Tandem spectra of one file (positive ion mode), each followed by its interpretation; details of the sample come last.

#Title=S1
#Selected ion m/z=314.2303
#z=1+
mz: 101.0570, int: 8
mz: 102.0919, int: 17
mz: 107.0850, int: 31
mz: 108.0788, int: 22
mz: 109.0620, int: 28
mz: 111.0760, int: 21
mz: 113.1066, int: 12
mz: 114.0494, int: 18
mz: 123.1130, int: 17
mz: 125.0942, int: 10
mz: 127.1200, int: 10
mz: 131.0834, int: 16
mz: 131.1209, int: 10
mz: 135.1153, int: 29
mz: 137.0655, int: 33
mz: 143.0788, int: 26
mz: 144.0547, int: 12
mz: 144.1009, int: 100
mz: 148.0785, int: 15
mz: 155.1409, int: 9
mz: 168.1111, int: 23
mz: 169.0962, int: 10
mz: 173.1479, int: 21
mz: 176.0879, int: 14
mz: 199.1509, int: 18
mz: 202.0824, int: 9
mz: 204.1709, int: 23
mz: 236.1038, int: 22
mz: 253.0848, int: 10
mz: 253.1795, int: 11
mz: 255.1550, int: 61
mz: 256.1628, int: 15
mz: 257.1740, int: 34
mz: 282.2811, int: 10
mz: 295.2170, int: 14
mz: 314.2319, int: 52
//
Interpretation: By mass alone: 144.1009 C7H14NO2+, 135.1153 C10H15+, 113.1066 C6H13N2+. Retention 3.8 min. CE 23.

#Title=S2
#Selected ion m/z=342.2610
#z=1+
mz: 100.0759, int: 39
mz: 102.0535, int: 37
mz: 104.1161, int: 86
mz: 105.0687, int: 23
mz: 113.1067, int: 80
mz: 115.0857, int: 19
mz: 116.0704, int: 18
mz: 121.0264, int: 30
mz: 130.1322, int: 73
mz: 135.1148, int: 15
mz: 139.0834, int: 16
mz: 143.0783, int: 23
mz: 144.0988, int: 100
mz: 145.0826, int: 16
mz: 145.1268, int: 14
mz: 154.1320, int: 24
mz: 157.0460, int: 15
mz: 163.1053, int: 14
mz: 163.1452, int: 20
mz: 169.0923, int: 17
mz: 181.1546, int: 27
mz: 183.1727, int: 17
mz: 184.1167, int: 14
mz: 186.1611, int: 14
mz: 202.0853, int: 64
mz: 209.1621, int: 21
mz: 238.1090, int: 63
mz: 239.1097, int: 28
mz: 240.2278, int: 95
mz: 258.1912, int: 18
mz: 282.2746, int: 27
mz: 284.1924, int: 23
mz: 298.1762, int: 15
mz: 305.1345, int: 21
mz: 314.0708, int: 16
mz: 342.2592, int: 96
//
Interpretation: Tentative composition C19H36NO4+. This spectrum alone may not be enough to confirm it. Much of the strong signal is not assigned to this ion. Retention 3.8 min. CE 25.

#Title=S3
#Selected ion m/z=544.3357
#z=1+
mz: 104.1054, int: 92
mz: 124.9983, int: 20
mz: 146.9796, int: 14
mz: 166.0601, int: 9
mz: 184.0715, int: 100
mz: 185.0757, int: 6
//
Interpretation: Likely the lipid LPC 20:4 (C28H50NO7P, [M+H]+). Retention 3.8 min. CE 41.
Assigned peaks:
  184.0715 C5H15NO4P+
  166.0601 C5H13NO3P+
  124.9983 C2H6O4P+
  104.1054 C5H14NO+

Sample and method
Source: Homo sapiens
Acquired on: Agilent 6550 QTOF
Method: HILIC positive mode
Material: follicular fluid
This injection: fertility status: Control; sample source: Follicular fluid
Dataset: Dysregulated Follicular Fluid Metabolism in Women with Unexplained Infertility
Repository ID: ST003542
